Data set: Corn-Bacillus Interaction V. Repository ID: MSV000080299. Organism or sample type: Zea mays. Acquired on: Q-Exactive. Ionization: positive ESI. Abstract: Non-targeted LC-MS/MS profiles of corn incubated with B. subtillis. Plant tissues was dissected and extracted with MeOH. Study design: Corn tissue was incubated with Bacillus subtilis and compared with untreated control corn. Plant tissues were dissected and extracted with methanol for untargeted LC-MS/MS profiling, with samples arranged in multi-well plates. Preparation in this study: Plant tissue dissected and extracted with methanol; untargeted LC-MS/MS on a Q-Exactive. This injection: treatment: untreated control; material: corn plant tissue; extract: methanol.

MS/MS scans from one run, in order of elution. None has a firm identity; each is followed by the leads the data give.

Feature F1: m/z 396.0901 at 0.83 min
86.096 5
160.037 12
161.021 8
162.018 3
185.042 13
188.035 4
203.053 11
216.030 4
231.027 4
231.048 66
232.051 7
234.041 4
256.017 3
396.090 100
Tentatively DIMBOA + O-Hex, COc1ccc2c(c1)OC(OC1OC(CO)C(O)C(O)C1O)C(=O)N2O or a related isomer (C15H19NO10, [M+Na]+). This scan alone may not settle the call.
Structure candidates for C15H19NO10 [M+Na]+, most likely first: DIMBOA + O-Hex, COc1ccc2c(c1)OC(OC1OC(CO)C(O)C(O)C1O)C(=O)N2O 0.62; O=C1C(OC2OC(CO)C(O)C(O)C2O)Oc2cc(CO)ccc2N1O 0.04; COC(=O)CC(C=CC(=O)O)=C(C#N)OC1OC(CO)C(O)C(O)C1O 0.03; something else 0.31
Assigned peaks: 86.096 C5H12N+; 160.037 C7H7NNaO2+; 161.021 C7H6NaO3+; 185.042 C6H10NaO5+; 188.035 C10H6NO3+; 203.053 C6H12NaO6+ (C9H7NO4 lost); 216.030 C11H6NO4+ (C4H13NaO6 lost); 231.027 C10H8NaO5+ (C5H11NO5 lost); 231.048 C7H12NaO7+ (C8H7NO3 lost); 234.041 C11H8NO5+ (C4H11NaO5 lost); 396.090 C15H19NNaO10+ (precursor)

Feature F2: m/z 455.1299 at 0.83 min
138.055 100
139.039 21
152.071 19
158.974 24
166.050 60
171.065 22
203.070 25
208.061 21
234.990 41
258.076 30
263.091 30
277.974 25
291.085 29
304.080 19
Candidate ion formulas, none certain: C16H27N2O11S+ 0.10. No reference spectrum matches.

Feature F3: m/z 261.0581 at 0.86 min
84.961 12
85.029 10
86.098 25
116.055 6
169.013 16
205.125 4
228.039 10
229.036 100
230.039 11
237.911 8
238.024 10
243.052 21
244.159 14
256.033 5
Low-mass fragments fit 85.029 C4H5O2+. No confident formula. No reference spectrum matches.

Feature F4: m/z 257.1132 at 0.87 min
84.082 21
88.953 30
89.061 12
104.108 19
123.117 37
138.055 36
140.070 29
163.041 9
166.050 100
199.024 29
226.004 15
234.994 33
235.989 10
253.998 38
Tentative composition C11H17N2O5+. This scan alone may not settle the call.
Assigned peaks: 84.082 C5H10N+ (C6H7NO5 lost); 89.061 C4H9O2+ (C7H8N2O3 lost); 104.108 C5H14NO+ (C6H3NO4 lost); 123.117 C9H15+ (C2H2N2O5 lost); 138.055 C7H8NO2+ (C4H9NO3 lost); 140.070 C7H10NO2+ (C4H7NO3 lost); 166.050 C8H8NO3+ (C3H9NO2 lost)

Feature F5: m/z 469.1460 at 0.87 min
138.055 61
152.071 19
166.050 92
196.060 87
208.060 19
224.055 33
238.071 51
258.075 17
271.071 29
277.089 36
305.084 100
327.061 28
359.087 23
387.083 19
Candidate ion formulas, none certain: C20H25N2O11+ 0.21. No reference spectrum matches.

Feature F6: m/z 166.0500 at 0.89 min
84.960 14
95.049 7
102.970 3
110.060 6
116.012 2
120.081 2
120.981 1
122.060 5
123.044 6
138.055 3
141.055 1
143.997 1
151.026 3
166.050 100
Ion formula C8H8NO3+; adduct and structure open. Possibly formed in the source.
Assigned peaks: 95.049 C6H7O+ (C2HNO2 lost); 110.060 C6H8NO+ (C2O2 lost); 122.060 C7H8NO+ (CO2 lost); 123.044 C7H7O2+ (HNCO lost); 138.055 C7H8NO2+ (CO lost); 151.026 C7H5NO3+•; 166.050 C8H8NO3+ (precursor)

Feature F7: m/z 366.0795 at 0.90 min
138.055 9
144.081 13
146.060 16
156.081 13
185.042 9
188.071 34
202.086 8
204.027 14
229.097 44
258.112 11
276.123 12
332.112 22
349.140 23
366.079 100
Probably not a sample metabolite as such: calcium adduct ion, CaC14H20N3O4S+.

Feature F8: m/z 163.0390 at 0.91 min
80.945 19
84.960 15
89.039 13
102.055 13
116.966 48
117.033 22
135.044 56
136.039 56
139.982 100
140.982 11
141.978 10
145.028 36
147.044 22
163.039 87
Tentative composition C9H7O3+. Much of the strong signal is not assigned to this ion.

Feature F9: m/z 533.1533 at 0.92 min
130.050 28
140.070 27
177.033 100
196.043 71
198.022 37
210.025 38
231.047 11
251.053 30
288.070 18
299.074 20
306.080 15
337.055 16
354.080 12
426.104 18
Ion C20H29N4O11S+, likely [M+H]+ of C20H28N4O11S; structure open.
Assigned peaks: 130.050 C5H8NO3+; 140.070 C7H10NO2+; 196.043 C9H10NO2S+; 198.022 C8H8NO3S+; 210.025 C5H8NO8+

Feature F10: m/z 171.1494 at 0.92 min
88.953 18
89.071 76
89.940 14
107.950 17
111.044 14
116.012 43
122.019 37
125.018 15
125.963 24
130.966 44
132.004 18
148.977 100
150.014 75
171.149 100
Tentative composition C9H19N2O+. This scan alone may not settle the call. Much of the strong signal is not assigned to this ion.

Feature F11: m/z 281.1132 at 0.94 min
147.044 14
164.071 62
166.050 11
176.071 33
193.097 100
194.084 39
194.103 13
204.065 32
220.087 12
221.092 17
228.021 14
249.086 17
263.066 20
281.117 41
Tentative composition C13H17N2O5+.
Assigned peaks: 147.044 C9H7O2+ (C4H10N2O3 lost); 164.071 C9H10NO2+ (C4H7NO3 lost); 166.050 C8H8NO3+ (C5H9NO2 lost); 176.071 C10H10NO2+ (C3H7NO3 lost); 193.097 C10H13N2O2+ (C3H4O3 lost); 204.065 C11H10NO3+ (C2H7NO2 lost); 221.092 C11H13N2O3+ (C2H4O2 lost); 249.086 C12H13N2O4+ (CH4O lost)

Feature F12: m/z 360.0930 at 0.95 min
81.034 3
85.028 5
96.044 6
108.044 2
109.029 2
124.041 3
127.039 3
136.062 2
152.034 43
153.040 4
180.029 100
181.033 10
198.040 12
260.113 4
Tentatively TRIBOA-glucoside, O=C1C(OC2OC(CO)C(O)C(O)C2O)Oc2cc(O)ccc2N1O or a related isomer (C14H17NO10, [M+H]+).
Structure candidates for C14H17NO10 [M+H]+, most likely first: TRIBOA-glucoside, O=C1C(OC2OC(CO)C(O)C(O)C2O)Oc2cc(O)ccc2N1O 0.54; something else 0.46
Assigned peaks: 85.028 C4H5O2+; 96.044 C5H6NO+; 152.034 C7H6NO3+; 180.029 C8H6NO4+ (C6H12O6 lost); 198.040 C8H8NO5+ (C6H10O5 lost)

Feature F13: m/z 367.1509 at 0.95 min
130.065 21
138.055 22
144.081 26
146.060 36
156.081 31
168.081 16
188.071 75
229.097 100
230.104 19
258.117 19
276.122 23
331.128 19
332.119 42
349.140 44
[M+H]+ of C17H22N2O7; probably 1-beta-D-Glucopyranosyl-L-tryptophan, NC(Cc1cn(C2OC(CO)C(O)C(O)C2O)c2ccccc12)C(=O)O or a near isomer.
Structure candidates for C17H22N2O7 [M+H]+, most likely first: Tryptophan 2-C-mannoside, NC(Cc1c(C2OC(CO)C(O)C(O)C2O)[nH]c2ccccc12)C(=O)O 0.30; 1-beta-D-Glucopyranosyl-L-tryptophan, NC(Cc1cn(C2OC(CO)C(O)C(O)C2O)c2ccccc12)C(=O)O 0.22; O=C(O)C1Cc2c([nH]c3ccccc23)C(C(O)C(O)C(O)C(O)CO)N1 0.03; something else 0.45
Assigned peaks: 130.065 C9H8N+; 138.055 C7H8NO2+; 144.081 C10H10N+; 146.060 C9H8NO+; 156.081 C11H10N+; 168.081 C12H10N+ (C5H13NO7 lost); 188.071 C11H10NO2+ (C6H13NO5 lost); 229.097 C13H13N2O2+ (C4H10O5 lost); 230.104 C10H16NO5+ (C7H7NO2 lost); 276.122 C15H18NO4+ (C2H5NO3 lost); 331.128 C17H19N2O5+ (2 H2O lost); 349.140 C17H21N2O6+ (H2O lost)

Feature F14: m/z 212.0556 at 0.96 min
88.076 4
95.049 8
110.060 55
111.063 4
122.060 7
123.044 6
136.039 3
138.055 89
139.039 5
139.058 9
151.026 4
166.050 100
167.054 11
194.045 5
Likely DIMBOA, COc1ccc2c(c1)OC(O)C(=O)N2O (C9H9NO5, [M+H]+).
Structure candidates for C9H9NO5 [M+H]+, most likely first: DIMBOA, COc1ccc2c(c1)OC(O)C(=O)N2O 0.78; something else 0.22
Assigned peaks: 95.049 C6H7O+ (C3H3NO4 lost); 110.060 C6H8NO+ (C3H2O4 lost); 122.060 C7H8NO+ (C2H2O4 lost); 123.044 C7H7O2+ (C2H3NO3 lost); 138.055 C7H8NO2+ (C2H2O3 lost); 139.039 C7H7O3+ (C2H3NO2 lost); 166.050 C8H8NO3+ (CH2O2 lost); 194.045 C9H8NO4+ (H2O lost)

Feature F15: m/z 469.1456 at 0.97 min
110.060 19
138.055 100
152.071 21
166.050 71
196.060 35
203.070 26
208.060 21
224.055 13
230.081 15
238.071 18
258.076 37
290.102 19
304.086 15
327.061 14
Candidate ion formulas, none certain: C20H25N2O11+ 0.20. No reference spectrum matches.

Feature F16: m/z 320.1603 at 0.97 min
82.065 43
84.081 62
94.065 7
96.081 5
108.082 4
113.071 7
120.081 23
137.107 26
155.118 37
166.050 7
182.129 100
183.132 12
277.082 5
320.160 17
Low-mass fragments fit 137.107 C8H13N2+, 120.081 C8H10N+, 113.071 C5H9N2O+, 94.065 C6H8N+, 84.081 C5H10N+, 82.065 C5H8N+. Commonly read as 120.081 (phenylalanine immonium), 84.081 (lysine or pipecolate immonium), though other structures fit. Candidate ion formulas, none certain: C16H22N3O4+ 0.47. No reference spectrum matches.

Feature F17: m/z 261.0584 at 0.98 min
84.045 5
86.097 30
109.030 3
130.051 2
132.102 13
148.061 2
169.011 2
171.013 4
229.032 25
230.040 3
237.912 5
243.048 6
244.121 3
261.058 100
Precursor loses H2O to 243.048, CH4O to 229.032. Low-mass fragments fit 84.045 C4H6NO+. Commonly read as 84.045 (glutamate or glutamine fragment), though other structures fit. No confident formula. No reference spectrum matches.

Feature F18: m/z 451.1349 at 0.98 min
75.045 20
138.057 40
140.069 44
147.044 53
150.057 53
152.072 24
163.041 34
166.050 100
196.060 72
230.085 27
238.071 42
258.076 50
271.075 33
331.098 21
Low-mass fragments fit 75.045 C3H7O2+. No confident formula. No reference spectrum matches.

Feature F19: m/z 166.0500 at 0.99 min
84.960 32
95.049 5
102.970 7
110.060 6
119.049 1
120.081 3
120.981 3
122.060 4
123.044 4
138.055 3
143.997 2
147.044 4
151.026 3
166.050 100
Ion formula C8H8NO3+; adduct and structure open. Possibly formed in the source.

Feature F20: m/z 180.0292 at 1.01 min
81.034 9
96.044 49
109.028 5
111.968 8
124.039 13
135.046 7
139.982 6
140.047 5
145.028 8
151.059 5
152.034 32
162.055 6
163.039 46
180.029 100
Ion formula C8H6NO4+; adduct and structure open. This scan alone may not settle the call.
Structure candidates, most likely first: 7-hydroxy-4H-1,4-benzoxazine-2,3-dione, O=c1[nH]c2ccc(O)cc2oc1=O as [M+H]+ 0.08; TRIBOA, O=C1C(O)Oc2cc(O)ccc2N1O as [M+H-H2O]+ 0.05; something else 0.87
Assigned peaks: 81.034 C5H5O+ (C3HNO3 lost); 96.044 C5H6NO+ (C3O3 lost); 109.028 C6H5O2+ (C2HNO2 lost); 124.039 C6H6NO2+ (C2O2 lost); 152.034 C7H6NO3+ (CO lost); 180.029 C8H6NO4+ (precursor)

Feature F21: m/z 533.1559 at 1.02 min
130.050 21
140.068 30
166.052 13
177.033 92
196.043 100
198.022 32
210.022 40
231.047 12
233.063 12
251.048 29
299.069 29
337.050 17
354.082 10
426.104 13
Ion C20H29N4O11S+, likely [M+H]+ of C20H28N4O11S; structure open.
Assigned peaks: 130.050 C5H8NO3+; 140.068 C5H8N4O+•; 196.043 C9H10NO2S+; 198.022 C8H8NO3S+; 210.022 C9H8NO3S+; 299.069 C12H15N2O5S+

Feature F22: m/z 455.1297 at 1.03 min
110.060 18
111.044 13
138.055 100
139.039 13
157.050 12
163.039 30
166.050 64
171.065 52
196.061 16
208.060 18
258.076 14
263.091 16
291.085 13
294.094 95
Candidate ion formulas, none certain: C19H23N2O11+ 0.25. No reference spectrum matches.

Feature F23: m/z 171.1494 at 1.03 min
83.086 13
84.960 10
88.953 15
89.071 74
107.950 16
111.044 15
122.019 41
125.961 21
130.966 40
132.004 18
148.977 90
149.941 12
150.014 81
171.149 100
Tentative composition C9H19N2O+. This scan alone may not settle the call. Much of the strong signal is not assigned to this ion.

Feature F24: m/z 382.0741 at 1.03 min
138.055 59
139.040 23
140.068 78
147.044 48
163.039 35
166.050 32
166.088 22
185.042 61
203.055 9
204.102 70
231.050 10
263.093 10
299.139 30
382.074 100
Ion C14H17NNaO10+, likely [M+Na]+ of C14H17NO10; structure open. Another ion of the same compound would help confirm this.
Assigned peaks: 138.055 C7H8NO2+; 139.040 C8H6NNa+•; 140.068 C5H11NNaO2+; 147.044 C9H7O2+; 163.039 C9H7O3+; 166.050 C8H8NO3+; 185.042 C6H10NaO5+ (C8H7NO5 lost); 203.055 C8H11O6+ (C6H6NNaO4 lost); 231.050 C9H11O7+ (C5H6NNaO3 lost); 382.074 C14H17NNaO10+ (precursor)

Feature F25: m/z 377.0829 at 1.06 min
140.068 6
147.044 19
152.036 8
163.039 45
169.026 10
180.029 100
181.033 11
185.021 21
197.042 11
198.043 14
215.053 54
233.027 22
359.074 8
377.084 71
Tentative composition C16H18NaO9+.
Assigned peaks: 147.044 C9H7O2+; 163.039 C9H7O3+; 169.026 C9H6NaO2+; 185.021 C9H6NaO3+ (C7H12O6 lost); 197.042 C7H10NaO5+ (C9H8O4 lost); 215.053 C7H12NaO6+ (C9H6O3 lost); 233.027 C6H10NaO8+ (C10H8O lost); 359.074 C16H16NaO8+ (H2O lost); 377.084 C16H18NaO9+ (precursor)

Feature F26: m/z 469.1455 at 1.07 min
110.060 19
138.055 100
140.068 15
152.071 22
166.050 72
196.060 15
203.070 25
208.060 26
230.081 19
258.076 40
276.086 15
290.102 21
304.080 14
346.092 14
Candidate ion formulas, none certain: C20H25N2O11+ 0.16. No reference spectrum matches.

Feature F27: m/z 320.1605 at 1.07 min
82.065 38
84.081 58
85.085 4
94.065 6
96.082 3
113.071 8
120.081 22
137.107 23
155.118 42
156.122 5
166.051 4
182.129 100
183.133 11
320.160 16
Candidate ion formulas, none certain: C16H22N3O4+ 0.53. Under C16H22N3O4+: main product ions: 182.129 C9H16N3O+, 166.051 C8H8NO3+, 155.118 C8H15N2O+, 137.107 C8H13N2+, 120.081 C8H10N+, 113.071 C5H9N2O+, 94.065 C6H8N+, 84.081 C5H10N+, 82.065 C5H8N+. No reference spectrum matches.

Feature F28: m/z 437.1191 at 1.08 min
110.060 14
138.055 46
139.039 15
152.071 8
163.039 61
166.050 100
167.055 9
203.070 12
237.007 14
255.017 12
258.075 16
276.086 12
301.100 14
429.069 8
Candidate ion formulas, none certain: C19H21N2O10+ 0.24. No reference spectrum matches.

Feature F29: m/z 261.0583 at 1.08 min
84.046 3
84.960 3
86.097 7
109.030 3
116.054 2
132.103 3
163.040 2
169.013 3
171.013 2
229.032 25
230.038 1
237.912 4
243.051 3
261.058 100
Precursor loses CH4O to 229.032. No confident formula. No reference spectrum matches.
